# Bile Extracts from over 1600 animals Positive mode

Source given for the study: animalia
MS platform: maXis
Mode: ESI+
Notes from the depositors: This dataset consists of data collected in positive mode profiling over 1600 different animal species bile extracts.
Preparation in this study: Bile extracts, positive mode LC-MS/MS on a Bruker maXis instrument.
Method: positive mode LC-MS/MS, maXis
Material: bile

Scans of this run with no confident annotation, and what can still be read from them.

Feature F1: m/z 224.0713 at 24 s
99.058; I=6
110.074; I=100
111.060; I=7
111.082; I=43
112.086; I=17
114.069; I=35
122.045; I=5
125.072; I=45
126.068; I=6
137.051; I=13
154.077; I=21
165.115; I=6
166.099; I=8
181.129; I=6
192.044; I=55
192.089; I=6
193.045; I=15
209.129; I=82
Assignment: By mass alone: 111.082 C7H11O+.

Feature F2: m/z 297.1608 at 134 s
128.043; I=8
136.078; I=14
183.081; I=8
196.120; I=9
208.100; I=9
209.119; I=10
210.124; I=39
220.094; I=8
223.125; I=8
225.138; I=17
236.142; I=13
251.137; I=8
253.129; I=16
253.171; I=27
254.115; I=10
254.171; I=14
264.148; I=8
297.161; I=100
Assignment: Tentative composition C18H21N2O2+. This scan alone may not settle the call.

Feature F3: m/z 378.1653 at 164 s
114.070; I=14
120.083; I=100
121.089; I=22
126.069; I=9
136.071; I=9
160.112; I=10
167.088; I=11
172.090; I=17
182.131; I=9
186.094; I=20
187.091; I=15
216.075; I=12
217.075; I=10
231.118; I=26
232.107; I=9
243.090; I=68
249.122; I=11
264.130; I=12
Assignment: Tentative composition C14H30NNaO7P+. This ion alone may not settle the call.

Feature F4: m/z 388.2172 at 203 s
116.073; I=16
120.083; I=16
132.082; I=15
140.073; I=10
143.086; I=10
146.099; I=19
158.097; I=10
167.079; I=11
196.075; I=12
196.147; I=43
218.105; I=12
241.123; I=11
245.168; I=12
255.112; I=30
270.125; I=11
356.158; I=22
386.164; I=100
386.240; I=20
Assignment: By mass alone: 158.097 C11H12N+, 143.086 C11H11+.

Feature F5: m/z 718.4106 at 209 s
120.084; I=30
136.080; I=15
167.081; I=25 C8H11N2O2+
185.096; I=91 C13H13O+
201.122; I=18
219.148; I=27 C13H19N2O+
247.149; I=30
252.173; I=15
270.156; I=18
270.182; I=18 C13H24N3O3+
280.163; I=100
298.151; I=31
298.174; I=68
299.182; I=22
369.248; I=27
397.241; I=42
413.223; I=17
472.275; I=66
Assignment: Ion C35H56N7O9+, likely [M+H]+ of C35H55N7O9; structure open. Likely class: Polypeptides. Confidence 0.89.
Ranked candidates for C35H55N7O9 [M+H]+: CC(C)CC(NC(=O)C(CO)NC(=O)C1CCCN1C(=O)C(Cc1ccccc1)NC(=O)C(N)C(C)C)C(=O)NC(C(=O)NCC(=O)O)C(C)C (in silico) (14%); something else (86%)

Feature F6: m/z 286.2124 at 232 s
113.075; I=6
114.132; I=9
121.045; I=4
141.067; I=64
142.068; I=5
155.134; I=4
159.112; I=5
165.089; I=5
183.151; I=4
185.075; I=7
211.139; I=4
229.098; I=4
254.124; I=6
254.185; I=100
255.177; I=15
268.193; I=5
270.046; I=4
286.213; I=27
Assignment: Tentative formulas, best first: C14H28N3O3+ (41% of fragment height).

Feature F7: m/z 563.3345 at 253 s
114.068; I=11
138.024; I=12
156.034; I=99 C3H10NO4S+
199.151; I=12 C12H23S+
209.137; I=12
227.137; I=15 C11H19N2O3+
227.177; I=10 C12H23N2O2+
238.075; I=20 C8H16NO5S+
251.183; I=11 C16H27S+
319.203; I=11 C15H31N2O3S+
319.235; I=22
337.254; I=78
338.259; I=24
395.286; I=10
413.318; I=11
492.276; I=100 C27H42NO5S+
493.277; I=37
494.283; I=12
Assignment: Ion C27H51N2O8S+, likely [M+NH4]+ of C27H47NO8S; structure open. Likely class: Steroids and steroid derivatives. This scan alone may not settle the call. Confidence 0.91.
Ranked candidates for C27H47NO8S [M+NH4]+: CC(CCC(=O)NC(CO)CS(=O)(=O)O)C1CCC2C3C(O)CC4CC(O)CCC4(C)C3CC(O)C12C (48%); CC(CCC(=O)NCC(O)CS(=O)(=O)O)C1CCC2C3C(O)CC4CC(O)CCC4(C)C3CC(O)C12C (in silico) (5%); something else (47%)

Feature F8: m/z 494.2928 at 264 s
107.088; I=8
140.041; I=100
143.088; I=11 C8H15S+
199.122; I=10
199.150; I=15
211.151; I=9
213.159; I=15
222.080; I=40 C8H16NO4S+
227.144; I=12
227.186; I=8
241.193; I=9
319.242; I=21 C24H31+
337.251; I=35 C24H33O+
355.261; I=10 C24H35O2+
476.285; I=26 C27H42NO4S+
491.305; I=9
492.405; I=29
494.295; I=15 C27H44NO5S+ (precursor)
Assignment: Ion formula C27H44NO5S+; adduct and structure open. Likely class: Steroids and steroid derivatives. Confidence 0.96.

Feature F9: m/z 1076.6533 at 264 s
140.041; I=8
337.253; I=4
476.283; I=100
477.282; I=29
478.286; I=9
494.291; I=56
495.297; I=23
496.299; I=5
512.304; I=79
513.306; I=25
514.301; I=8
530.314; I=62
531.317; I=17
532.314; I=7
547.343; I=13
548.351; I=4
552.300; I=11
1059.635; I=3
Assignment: Ion C54H98N3O14S2+, likely [2M+NH4]+ of C27H47NO7S; structure open. This ion alone may not settle the call. Confidence 0.72.

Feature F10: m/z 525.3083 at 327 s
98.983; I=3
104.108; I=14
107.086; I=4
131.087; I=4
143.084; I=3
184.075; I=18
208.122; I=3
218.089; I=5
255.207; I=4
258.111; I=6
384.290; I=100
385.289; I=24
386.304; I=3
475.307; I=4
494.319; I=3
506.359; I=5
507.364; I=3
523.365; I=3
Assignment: Losses from the precursor: C2H8NO4P to 384.290. By mass alone: 104.108 C5H14NO+.

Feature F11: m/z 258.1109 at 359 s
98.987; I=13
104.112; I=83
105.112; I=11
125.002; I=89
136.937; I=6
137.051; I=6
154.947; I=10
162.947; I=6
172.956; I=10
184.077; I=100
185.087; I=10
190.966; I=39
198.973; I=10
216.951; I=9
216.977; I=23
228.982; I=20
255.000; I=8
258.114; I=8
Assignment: Tentative composition C8H21NO6P+. Some main peaks are unassigned, so the spectrum may be mixed.

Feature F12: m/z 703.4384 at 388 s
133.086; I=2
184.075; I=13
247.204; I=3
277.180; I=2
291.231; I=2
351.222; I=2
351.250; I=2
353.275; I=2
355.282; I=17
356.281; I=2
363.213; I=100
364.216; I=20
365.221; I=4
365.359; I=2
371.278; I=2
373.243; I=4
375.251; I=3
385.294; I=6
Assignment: Tentative composition C38H64NaO10+. This ion alone may not settle the call. Confidence 0.54.

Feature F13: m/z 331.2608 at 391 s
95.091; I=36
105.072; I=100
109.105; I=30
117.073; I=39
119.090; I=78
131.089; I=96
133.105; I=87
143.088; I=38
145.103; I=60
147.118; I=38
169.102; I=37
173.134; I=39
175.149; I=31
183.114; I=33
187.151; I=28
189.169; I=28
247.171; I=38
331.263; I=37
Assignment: Tentative composition C22H35O2+. This scan alone may not settle the call. Some main peaks are unassigned, so the spectrum may be mixed.

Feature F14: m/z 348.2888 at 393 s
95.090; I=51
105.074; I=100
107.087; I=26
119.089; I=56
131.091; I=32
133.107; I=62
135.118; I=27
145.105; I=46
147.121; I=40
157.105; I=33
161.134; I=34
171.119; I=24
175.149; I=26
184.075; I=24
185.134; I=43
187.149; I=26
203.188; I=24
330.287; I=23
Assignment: Ion formula C22H38NO2+; adduct and structure open. Some main peaks are unassigned, so the spectrum may be mixed.

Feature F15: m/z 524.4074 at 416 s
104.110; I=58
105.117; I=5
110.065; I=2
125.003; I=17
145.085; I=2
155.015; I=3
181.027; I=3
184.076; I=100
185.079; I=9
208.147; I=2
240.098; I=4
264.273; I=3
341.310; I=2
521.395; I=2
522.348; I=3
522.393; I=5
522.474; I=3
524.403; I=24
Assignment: Tentative composition C27H59NO6P+. This scan alone may not settle the call.
